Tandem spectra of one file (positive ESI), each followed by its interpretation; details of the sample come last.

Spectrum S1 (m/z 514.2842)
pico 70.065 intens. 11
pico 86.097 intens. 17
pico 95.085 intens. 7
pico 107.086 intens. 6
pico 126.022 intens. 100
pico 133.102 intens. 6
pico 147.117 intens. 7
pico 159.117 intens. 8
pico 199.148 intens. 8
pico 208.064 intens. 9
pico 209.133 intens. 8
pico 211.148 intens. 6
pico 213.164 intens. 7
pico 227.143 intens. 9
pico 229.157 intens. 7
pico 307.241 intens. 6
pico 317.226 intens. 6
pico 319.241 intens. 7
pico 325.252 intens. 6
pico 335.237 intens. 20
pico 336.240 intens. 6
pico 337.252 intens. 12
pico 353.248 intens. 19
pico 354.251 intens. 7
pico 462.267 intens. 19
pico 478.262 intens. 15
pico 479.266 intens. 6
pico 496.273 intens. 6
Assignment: C26H44NO7S+; most likely C26H43NO7S as [M+H]+. No structure assigned. Likely class: Steroids and steroid derivatives. (p = 0.90). Observed at 197 s.
Fragment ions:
496.273 C26H42NO6S+ loss of H2O
478.262 C26H40NO5S+ loss of 2 H2O
353.248 C24H33O2+
337.252 C24H33O+
335.237 C24H31O+
325.252 C23H33O+
319.241 C24H31+
317.226 C24H29+
307.241 C23H31+
229.157 C16H21O+
227.143 C16H19O+
213.164 C16H21+
211.148 C16H19+
209.133 C16H17+
208.064 C7H14NO4S+
199.148 C15H19+
159.117 C12H15+
147.117 C11H15+
133.102 C10H13+
126.022 C2H8NO3S+
107.086 C8H11+
95.085 C7H11+
86.097 C5H12N+
70.065 C4H8N+
Candidates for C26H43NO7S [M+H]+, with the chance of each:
CC(CCC(=O)NCCS(=O)(=O)O)C1CCC2C3C(=O)C(O)C4CC(O)CCC4(C)C3CCC12C (in silico) (0.06)
7-oxo-taurodeoxycholate, CC(CCC(=O)NCCS(=O)(=O)O)C1CCC2C3C(=O)CC4CC(O)CCC4(C)C3CC(O)C12C (0.06)
none of these (0.88)

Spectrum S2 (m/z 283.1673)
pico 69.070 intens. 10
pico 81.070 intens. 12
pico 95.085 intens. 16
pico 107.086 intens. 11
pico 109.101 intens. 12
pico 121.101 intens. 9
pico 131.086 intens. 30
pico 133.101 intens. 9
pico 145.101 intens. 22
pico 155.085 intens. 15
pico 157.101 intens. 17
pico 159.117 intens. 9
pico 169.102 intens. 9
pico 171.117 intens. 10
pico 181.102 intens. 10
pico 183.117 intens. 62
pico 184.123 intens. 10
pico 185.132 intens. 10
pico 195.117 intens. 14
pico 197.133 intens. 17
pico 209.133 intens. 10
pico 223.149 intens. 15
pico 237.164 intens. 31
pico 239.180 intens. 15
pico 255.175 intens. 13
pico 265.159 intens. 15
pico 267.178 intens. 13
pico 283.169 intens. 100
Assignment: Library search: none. No confident formula. Neutral losses: H2O to 265.159. By mass alone: 171.117 C13H15+, 169.102 C13H13+, 159.117 C12H15+, 157.101 C12H13+, 155.085 C12H11+, 145.101 C11H13+, 133.101 C10H13+, 131.086 C10H11+, 121.101 C9H13+, 109.101 C8H13+, 107.086 C8H11+, 95.085 C7H11+, 81.070 C6H9+, 69.070 C5H9+. Observed at 198 s.

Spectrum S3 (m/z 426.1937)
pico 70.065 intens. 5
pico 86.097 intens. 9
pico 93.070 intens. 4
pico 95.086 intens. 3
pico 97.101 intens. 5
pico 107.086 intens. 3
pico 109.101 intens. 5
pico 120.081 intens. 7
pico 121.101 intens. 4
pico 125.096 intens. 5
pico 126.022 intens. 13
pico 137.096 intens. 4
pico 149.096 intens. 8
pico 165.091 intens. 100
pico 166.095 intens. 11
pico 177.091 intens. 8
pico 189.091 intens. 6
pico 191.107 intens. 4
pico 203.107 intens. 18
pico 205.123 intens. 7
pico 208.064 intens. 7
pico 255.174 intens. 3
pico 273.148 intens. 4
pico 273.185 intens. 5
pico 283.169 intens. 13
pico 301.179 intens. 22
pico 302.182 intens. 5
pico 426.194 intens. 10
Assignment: C21H32NO6S+; most likely C21H31NO6S as [M+H]+. No structure assigned. (p = 0.83). Observed at 199 s.
Fragment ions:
426.194 C21H32NO6S+ (precursor)
301.179 C19H25O3+
283.169 C19H23O2+
273.185 C18H25O2+
208.064 C7H14NO4S+
205.123 C13H17O2+
203.107 C13H15O2+
189.091 C12H13O2+
177.091 C11H13O2+
165.091 C10H13O2+
149.096 C10H13O+
126.022 C2H8NO3S+
125.096 C8H13O+
120.081 C8H10N+
109.101 C8H13+
97.101 C7H13+
86.097 C5H12N+
70.065 C4H8N+

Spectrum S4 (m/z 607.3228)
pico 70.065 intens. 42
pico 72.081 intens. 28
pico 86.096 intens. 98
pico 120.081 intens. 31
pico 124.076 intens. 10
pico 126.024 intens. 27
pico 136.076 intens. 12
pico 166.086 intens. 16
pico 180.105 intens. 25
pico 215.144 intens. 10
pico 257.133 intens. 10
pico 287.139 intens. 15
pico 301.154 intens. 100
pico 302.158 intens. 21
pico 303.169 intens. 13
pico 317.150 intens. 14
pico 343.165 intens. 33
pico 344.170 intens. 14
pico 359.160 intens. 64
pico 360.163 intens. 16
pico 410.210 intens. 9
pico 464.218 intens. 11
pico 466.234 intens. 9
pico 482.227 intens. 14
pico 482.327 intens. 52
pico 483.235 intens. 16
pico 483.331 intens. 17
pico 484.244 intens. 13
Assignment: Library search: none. No confident formula. By mass alone: 120.081 C8H10N+, 86.096 C5H12N+, 72.081 C4H10N+, 70.065 C4H8N+. Commonly read as 120.081 (phenylalanine immonium), 86.096 (leucine or isoleucine immonium), 70.065 (proline immonium), though other structures fit. Observed at 199 s.

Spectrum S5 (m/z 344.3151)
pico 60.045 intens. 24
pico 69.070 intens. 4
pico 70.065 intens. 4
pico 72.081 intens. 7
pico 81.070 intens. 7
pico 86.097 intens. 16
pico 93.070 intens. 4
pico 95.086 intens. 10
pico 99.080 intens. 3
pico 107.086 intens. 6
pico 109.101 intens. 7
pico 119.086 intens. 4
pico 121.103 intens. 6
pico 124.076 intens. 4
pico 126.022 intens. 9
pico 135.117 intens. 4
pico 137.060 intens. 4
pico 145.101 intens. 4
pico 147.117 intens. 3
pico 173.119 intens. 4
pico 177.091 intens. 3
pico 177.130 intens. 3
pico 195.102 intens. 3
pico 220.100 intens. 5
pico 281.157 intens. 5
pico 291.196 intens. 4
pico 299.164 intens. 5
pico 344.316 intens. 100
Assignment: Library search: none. Candidate ion formulas, none certain: C20H42NO3+, score 0.35. By mass alone: 135.117 C10H15+, 119.086 C9H11+, 109.101 C8H13+, 107.086 C8H11+, 95.086 C7H11+, 93.070 C7H9+, 86.097 C5H12N+, 81.070 C6H9+, 72.081 C4H10N+, 70.065 C4H8N+, 69.070 C5H9+, 60.045 C2H6NO+. Commonly read as 86.097 (leucine or isoleucine immonium), 70.065 (proline immonium), though other structures fit. Observed at 200 s.

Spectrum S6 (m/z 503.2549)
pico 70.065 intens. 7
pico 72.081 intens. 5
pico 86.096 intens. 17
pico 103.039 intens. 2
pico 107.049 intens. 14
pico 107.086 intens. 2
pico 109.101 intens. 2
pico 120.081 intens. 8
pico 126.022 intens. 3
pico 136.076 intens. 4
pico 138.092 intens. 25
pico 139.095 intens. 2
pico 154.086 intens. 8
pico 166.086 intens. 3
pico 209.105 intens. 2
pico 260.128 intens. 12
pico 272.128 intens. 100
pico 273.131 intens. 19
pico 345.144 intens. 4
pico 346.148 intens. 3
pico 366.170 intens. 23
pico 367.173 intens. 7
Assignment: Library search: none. No confident formula. By mass alone: 120.081 C8H10N+, 86.096 C5H12N+, 72.081 C4H10N+, 70.065 C4H8N+. Commonly read as 86.096 (leucine or isoleucine immonium), though other structures fit. Observed at 200 s.

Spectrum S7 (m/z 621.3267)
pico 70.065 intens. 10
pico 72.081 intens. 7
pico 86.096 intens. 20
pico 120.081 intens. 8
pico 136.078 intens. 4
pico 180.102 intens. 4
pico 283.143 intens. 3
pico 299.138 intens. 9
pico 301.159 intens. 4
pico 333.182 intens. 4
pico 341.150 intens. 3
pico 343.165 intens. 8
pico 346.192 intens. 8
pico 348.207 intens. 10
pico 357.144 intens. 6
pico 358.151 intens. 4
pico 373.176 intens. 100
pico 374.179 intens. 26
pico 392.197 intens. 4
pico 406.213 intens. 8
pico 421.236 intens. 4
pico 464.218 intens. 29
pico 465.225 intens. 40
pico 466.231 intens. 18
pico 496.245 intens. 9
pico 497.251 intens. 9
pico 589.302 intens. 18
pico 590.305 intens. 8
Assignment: Tentative composition C34H45N4O7+. (p = 0.74). Observed at 201 s.
Fragment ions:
589.302 C33H41N4O6+ loss of CH4O
497.251 C29H37O7+
465.225 C28H33O6+
406.213 C24H28N3O3+
373.176 C20H25N2O5+
357.144 C19H21N2O5+
348.207 C22H26N3O+
346.192 C22H24N3O+
343.165 C19H23N2O4+
333.182 C18H25N2O4+
299.138 C17H19N2O3+
180.102 C10H14NO2+
120.081 C8H10N+
86.096 C5H12N+
72.081 C4H10N+
70.065 C4H8N+

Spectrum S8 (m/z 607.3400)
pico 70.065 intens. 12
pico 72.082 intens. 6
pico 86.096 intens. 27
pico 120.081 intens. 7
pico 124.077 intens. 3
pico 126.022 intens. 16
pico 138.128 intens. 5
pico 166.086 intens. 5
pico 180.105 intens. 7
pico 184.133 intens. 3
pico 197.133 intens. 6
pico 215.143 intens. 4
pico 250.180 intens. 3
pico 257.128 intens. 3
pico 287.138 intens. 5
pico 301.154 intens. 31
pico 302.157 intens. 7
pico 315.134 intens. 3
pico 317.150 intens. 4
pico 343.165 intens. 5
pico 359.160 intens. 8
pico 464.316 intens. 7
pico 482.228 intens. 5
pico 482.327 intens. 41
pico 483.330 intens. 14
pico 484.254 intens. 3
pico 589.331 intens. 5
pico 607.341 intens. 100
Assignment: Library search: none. Candidate ion formulas, none certain: C32H51N2O7S+, score 0.21. Neutral losses: H2O to 589.331. By mass alone: 138.128 C9H16N+, 120.081 C8H10N+, 86.096 C5H12N+, 72.082 C4H10N+, 70.065 C4H8N+. Commonly read as 120.081 (phenylalanine immonium), 86.096 (leucine or isoleucine immonium), 70.065 (proline immonium), though other structures fit. Observed at 201 s.

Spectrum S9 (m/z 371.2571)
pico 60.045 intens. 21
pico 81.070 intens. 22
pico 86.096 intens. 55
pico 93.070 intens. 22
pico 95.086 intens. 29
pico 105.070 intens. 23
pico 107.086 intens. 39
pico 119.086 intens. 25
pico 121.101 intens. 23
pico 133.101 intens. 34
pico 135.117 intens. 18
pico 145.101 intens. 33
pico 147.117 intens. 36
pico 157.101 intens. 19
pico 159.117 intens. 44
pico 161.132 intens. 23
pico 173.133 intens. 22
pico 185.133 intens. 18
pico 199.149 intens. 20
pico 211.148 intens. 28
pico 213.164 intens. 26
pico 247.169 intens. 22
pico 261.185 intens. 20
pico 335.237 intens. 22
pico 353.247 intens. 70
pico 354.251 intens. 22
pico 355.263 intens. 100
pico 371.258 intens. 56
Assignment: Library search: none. No confident formula. Neutral losses: H2O to 353.247, 2 H2O to 335.237. By mass alone: 173.133 C13H17+, 161.132 C12H17+, 159.117 C12H15+, 157.101 C12H13+, 147.117 C11H15+, 145.101 C11H13+, 135.117 C10H15+, 133.101 C10H13+, 121.101 C9H13+, 119.086 C9H11+, 107.086 C8H11+, 105.070 C8H9+, 95.086 C7H11+, 93.070 C7H9+, 86.096 C5H12N+, 81.070 C6H9+, 60.045 C2H6NO+. Commonly read as 86.096 (leucine or isoleucine immonium), though other structures fit. Observed at 201 s.

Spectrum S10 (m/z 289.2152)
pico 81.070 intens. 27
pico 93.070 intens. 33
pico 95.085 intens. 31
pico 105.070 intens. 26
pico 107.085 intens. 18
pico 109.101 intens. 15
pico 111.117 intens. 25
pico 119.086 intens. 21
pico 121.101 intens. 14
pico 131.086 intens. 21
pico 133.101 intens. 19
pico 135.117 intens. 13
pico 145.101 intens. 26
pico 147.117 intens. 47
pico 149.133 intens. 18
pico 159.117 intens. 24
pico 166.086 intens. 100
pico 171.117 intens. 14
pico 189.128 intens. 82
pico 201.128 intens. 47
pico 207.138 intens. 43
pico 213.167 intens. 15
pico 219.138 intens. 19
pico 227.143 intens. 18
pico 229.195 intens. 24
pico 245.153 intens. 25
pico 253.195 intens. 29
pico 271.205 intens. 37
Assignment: Tentative composition C19H29O2+. A better scan would help confirm this. (p = 0.88). Observed at 202 s.
Fragment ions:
271.205 C19H27O+ loss of H2O
253.195 C19H25+ loss of 2 H2O
245.153 C16H21O2+ loss of C3H8
229.195 C17H25+ loss of C2H4O2
227.143 C16H19O+ loss of C3H10O
219.138 C14H19O2+ loss of C5H10
207.138 C13H19O2+ loss of C6H10
201.128 C14H17O+ loss of C5H12O
189.128 C13H17O+
171.117 C13H15+
159.117 C12H15+
149.133 C11H17+
147.117 C11H15+
145.101 C11H13+
135.117 C10H15+
133.101 C10H13+
131.086 C10H11+
121.101 C9H13+
119.086 C9H11+
111.117 C8H15+
109.101 C8H13+
107.085 C8H11+
105.070 C8H9+
95.085 C7H11+
93.070 C7H9+
81.070 C6H9+
Candidates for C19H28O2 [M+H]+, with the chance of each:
CC12CCC3C(CC=C4CC(O)CCC43C)C1CC=C2O (0.19)
CC12CCCC1C1CCC3CC(=O)C(=O)CC3(C)C1CC2 (0.08)
Trestolone, CC1C=C2CC(=O)CCC2C2CCC3(C)C(O)CCC3C12 (0.03)
none of these (0.70)

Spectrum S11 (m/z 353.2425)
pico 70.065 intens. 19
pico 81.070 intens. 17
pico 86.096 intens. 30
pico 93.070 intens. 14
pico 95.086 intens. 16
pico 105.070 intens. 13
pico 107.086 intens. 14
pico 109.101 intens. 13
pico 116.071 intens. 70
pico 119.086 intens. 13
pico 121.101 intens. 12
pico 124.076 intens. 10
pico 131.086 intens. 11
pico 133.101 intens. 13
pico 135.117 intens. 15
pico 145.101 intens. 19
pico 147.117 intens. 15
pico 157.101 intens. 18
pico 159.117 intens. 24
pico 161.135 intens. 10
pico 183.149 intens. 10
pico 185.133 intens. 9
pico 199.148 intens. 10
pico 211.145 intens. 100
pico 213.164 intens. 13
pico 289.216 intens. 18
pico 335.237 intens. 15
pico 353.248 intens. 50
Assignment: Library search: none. Candidate ion formulas, none certain: C19H33N2O4+, score 0.47. By mass alone: 159.117 C12H15+, 157.101 C12H13+, 147.117 C11H15+, 145.101 C11H13+, 135.117 C10H15+, 133.101 C10H13+, 131.086 C10H11+, 121.101 C9H13+, 119.086 C9H11+, 116.071 C5H10NO2+, 109.101 C8H13+, 107.086 C8H11+, 105.070 C8H9+, 95.086 C7H11+, 93.070 C7H9+, 86.096 C5H12N+, 81.070 C6H9+, 70.065 C4H8N+. Commonly read as 86.096 (leucine or isoleucine immonium), 70.065 (proline immonium), though other structures fit. Observed at 202 s.

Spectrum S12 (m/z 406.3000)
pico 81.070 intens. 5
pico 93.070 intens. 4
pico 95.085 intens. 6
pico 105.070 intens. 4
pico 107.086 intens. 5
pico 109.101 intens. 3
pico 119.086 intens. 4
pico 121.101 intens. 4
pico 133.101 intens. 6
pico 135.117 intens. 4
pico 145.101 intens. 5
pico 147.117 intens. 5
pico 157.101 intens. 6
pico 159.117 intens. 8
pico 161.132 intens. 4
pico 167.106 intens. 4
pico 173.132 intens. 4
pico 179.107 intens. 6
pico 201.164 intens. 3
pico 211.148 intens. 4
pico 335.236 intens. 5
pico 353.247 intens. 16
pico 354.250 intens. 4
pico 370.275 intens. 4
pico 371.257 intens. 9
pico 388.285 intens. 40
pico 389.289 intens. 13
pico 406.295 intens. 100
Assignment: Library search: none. No confident formula. By mass alone: 173.132 C13H17+, 161.132 C12H17+, 159.117 C12H15+, 157.101 C12H13+, 147.117 C11H15+, 145.101 C11H13+, 135.117 C10H15+, 133.101 C10H13+, 121.101 C9H13+, 119.086 C9H11+, 109.101 C8H13+, 107.086 C8H11+, 105.070 C8H9+, 95.085 C7H11+, 93.070 C7H9+, 81.070 C6H9+. Observed at 203 s.

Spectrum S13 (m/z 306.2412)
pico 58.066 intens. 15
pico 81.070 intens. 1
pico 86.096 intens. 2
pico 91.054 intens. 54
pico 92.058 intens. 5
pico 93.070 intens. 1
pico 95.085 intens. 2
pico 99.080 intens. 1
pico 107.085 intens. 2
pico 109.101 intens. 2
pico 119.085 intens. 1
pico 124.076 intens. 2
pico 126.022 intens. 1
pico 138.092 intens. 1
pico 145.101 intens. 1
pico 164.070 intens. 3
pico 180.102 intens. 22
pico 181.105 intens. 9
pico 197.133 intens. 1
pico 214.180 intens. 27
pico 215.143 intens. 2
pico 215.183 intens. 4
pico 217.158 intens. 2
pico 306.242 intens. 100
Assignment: C19H32NO2+; most likely C19H32NO2 as [M]+. No structure assigned. A better scan would help confirm this. (p = 0.80). Observed at 203 s.
Fragment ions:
306.242 C19H32NO2+ (precursor)
214.180 C12H24NO2+ loss of C7H8
180.102 C10H14NO2+
164.070 C9H10NO2+
95.085 C7H11+
91.054 C7H7+
86.096 C5H12N+
58.066 C3H8N+
Candidates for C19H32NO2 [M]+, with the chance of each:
C[N+](C)(CCCCCCCCCC(=O)O)Cc1ccccc1 (in silico) (0.17)
none of these (0.83)

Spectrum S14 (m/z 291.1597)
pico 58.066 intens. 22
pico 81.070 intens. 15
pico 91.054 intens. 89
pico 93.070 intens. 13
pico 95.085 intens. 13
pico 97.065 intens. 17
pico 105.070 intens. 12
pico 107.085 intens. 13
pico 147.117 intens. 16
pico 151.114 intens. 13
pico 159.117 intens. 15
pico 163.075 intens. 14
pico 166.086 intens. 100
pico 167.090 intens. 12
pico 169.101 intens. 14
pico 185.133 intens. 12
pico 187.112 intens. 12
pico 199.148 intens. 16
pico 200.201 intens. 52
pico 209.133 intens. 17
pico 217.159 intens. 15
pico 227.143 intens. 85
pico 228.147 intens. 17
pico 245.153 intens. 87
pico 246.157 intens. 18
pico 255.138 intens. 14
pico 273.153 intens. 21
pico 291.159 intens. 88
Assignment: C17H23O4+; most likely C17H22O4 as [M+H]+. No structure assigned. (p = 0.72). Observed at 204 s.
Fragment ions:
291.159 C17H23O4+ (precursor)
255.138 C17H19O2+ loss of 2 H2O
245.153 C16H21O2+ loss of CH2O2
227.143 C16H19O+ loss of CH2O2 + H2O
217.159 C15H21O+ loss of C2H2O3
209.133 C16H17+ loss of CH6O4
199.148 C15H19+ loss of C2H4O4
187.112 C13H15O+
185.133 C14H17+
169.101 C13H13+
163.075 C10H11O2+
159.117 C12H15+
147.117 C11H15+
107.085 C8H11+
105.070 C8H9+
97.065 C6H9O+
95.085 C7H11+
93.070 C7H9+
91.054 C7H7+
81.070 C6H9+

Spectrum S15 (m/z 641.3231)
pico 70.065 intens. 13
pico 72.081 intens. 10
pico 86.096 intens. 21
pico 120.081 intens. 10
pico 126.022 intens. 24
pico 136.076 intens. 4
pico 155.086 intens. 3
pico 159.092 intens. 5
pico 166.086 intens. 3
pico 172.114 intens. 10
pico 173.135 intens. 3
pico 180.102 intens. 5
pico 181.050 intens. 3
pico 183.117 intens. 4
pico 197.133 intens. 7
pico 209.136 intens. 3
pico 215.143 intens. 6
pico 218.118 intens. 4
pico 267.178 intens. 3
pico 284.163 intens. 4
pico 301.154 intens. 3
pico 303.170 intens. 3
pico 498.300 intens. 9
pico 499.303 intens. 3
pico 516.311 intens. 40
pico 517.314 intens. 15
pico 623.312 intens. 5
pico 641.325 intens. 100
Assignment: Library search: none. Candidate ion formulas, none certain: C38H45N2O7+, score 0.16; C28H54N2O10PS+, score 0.09. Neutral losses: H2O to 623.312. By mass alone: 155.086 C12H11+, 120.081 C8H10N+, 86.096 C5H12N+, 72.081 C4H10N+, 70.065 C4H8N+. Commonly read as 120.081 (phenylalanine immonium), 86.096 (leucine or isoleucine immonium), 70.065 (proline immonium), though other structures fit. Observed at 207 s.

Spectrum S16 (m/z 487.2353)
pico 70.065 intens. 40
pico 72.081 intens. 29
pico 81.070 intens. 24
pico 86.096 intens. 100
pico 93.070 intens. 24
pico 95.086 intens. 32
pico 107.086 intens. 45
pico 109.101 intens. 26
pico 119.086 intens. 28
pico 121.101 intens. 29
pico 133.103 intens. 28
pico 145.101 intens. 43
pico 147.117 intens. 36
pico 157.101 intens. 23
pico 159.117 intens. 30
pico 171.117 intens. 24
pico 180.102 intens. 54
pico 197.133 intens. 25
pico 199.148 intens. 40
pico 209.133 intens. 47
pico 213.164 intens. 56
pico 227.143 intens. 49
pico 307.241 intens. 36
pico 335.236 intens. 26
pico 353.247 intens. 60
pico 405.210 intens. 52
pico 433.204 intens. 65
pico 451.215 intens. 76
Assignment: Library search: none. No confident formula. Neutral losses: 2 H2O to 451.215, 3 H2O to 433.204. By mass alone: 171.117 C13H15+, 159.117 C12H15+, 157.101 C12H13+, 147.117 C11H15+, 145.101 C11H13+, 121.101 C9H13+, 119.086 C9H11+, 109.101 C8H13+, 107.086 C8H11+, 95.086 C7H11+, 93.070 C7H9+, 86.096 C5H12N+, 81.070 C6H9+, 72.081 C4H10N+, 70.065 C4H8N+. Commonly read as 86.096 (leucine or isoleucine immonium), 70.065 (proline immonium), though other structures fit. Observed at 207 s.

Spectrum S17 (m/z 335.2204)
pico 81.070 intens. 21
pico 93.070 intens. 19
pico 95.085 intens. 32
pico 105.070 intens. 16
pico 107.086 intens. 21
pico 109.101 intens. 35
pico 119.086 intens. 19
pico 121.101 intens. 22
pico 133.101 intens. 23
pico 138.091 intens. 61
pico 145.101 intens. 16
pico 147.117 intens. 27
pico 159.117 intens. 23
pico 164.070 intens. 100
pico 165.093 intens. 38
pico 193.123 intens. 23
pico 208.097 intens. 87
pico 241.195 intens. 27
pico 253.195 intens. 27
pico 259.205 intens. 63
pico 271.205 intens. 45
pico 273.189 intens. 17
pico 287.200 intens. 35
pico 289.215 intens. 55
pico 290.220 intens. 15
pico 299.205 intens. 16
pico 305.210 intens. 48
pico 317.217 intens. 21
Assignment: C20H31O4+; most likely C20H30O4 as [M+H]+. No structure assigned. (p = 0.73). Observed at 208 s.
Fragment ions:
305.210 C19H29O3+ loss of CH2O
289.215 C19H29O2+ loss of CH2O2
287.200 C19H27O2+ loss of CH4O2
271.205 C19H27O+ loss of CH2O2 + H2O
259.205 C18H27O+ loss of C2H4O3
253.195 C19H25+ loss of CH6O4
241.195 C18H25+ loss of C2H6O4
193.123 C12H17O2+
159.117 C12H15+
147.117 C11H15+
145.101 C11H13+
133.101 C10H13+
121.101 C9H13+
119.086 C9H11+
109.101 C8H13+
107.086 C8H11+
105.070 C8H9+
95.085 C7H11+
93.070 C7H9+
81.070 C6H9+

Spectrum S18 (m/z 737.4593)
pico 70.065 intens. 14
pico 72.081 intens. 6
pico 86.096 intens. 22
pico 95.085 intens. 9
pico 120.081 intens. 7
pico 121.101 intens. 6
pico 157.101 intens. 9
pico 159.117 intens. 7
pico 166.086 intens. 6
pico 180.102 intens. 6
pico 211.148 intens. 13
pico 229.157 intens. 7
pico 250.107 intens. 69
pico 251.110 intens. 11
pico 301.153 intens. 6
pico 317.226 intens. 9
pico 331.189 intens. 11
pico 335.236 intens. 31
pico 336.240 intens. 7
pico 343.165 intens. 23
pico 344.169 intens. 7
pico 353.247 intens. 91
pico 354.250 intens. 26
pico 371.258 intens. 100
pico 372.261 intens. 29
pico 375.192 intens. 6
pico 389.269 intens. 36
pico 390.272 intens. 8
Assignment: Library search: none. No confident formula. By mass alone: 159.117 C12H15+, 157.101 C12H13+, 121.101 C9H13+, 120.081 C8H10N+, 95.085 C7H11+, 86.096 C5H12N+, 72.081 C4H10N+, 70.065 C4H8N+. Commonly read as 86.096 (leucine or isoleucine immonium), though other structures fit. Observed at 208 s.

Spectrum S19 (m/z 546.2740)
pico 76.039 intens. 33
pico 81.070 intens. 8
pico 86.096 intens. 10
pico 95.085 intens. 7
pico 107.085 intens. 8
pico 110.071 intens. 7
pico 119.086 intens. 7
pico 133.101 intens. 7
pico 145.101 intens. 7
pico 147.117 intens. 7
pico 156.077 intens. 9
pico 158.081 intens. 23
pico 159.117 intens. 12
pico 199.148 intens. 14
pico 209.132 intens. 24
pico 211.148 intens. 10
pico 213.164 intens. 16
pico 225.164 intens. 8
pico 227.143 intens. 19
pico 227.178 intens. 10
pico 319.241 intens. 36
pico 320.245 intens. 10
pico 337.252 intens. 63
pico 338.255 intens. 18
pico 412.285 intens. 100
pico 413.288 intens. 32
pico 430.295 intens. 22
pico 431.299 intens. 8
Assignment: Tentatively CC(CCC(=O)NCC(=O)O)C1CCC2C3C(O)CC4CC(OS(=O)(=O)O)CCC4(C)C3CC(O)C12C or a related isomer (C26H43NO9S, [M+H]+). Likely class: Steroids and steroid derivatives. (p = 0.52). Observed at 209 s.
Fragment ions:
337.252 C24H33O+
319.241 C24H31+
227.178 C17H23+
227.143 C16H19O+
225.164 C17H21+
213.164 C16H21+
211.148 C16H19+
209.132 C16H17+
199.148 C15H19+
159.117 C12H15+
158.081 C7H12NO3+
147.117 C11H15+
145.101 C11H13+
133.101 C10H13+
119.086 C9H11+
107.085 C8H11+
95.085 C7H11+
86.096 C5H12N+
81.070 C6H9+
76.039 C2H6NO2+
Candidates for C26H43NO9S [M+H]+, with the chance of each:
CC(CCC(=O)NCC(=O)O)C1CCC2C3C(O)CC4CC(OS(=O)(=O)O)CCC4(C)C3CC(O)C12C (0.20)
CC(CCC(=O)NCC(=O)O)C1CCC2C3C(OS(=O)(=O)O)CC4CC(O)CCC4(C)C3CC(O)C12C (0.06)
none of these (0.74)

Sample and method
Organism or sample type: Mus musculus
Instrument: Q Exactive
Preparation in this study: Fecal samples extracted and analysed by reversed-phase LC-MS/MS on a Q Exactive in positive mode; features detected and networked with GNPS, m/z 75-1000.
Sample metadata: method: RPLC positive mode Q Exactive; treatment: air (control); time: age 15.5 weeks; material: feces; medium: high-fat diet; genotype: Ldlr knockout; health: healthy
Data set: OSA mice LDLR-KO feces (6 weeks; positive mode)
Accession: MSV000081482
